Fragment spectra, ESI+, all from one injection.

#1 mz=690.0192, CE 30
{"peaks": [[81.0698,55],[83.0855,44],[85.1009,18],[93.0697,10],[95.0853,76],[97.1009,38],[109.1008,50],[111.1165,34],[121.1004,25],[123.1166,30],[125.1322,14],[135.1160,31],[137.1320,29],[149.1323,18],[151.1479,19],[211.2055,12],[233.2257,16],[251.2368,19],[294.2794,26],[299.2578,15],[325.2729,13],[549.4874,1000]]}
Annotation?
Fragments with one fitting formula: 109.1008 C8H13+, 95.0853 C7H11+, 81.0698 C6H9+. No confident formula. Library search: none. Retention 11.4 min.

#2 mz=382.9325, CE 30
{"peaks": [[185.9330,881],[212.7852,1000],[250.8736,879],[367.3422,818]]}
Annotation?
Likely inorganic or metal-containing ion. Confidence 0.65. Retention 11.4 min.

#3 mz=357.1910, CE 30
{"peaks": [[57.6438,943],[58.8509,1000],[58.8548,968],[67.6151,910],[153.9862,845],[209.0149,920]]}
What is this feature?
Ion formula probably C18H29O7+. Another ion of the same compound would help confirm this. Some main peaks are unassigned, so the spectrum may be mixed. Retention 11.4 min.

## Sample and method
Source: Caenorhabditis elegans
Acquired on: Thermo Orbitrap ID-X Tribrid
Sample: method: positive mode lipidomics, C18; genotype: wild type; time: day 1 adult; medium: NGM plates with OP50, 51 mM NaCl; material: whole worms (day 1 adults); sample source: C.Elegans tissue
Data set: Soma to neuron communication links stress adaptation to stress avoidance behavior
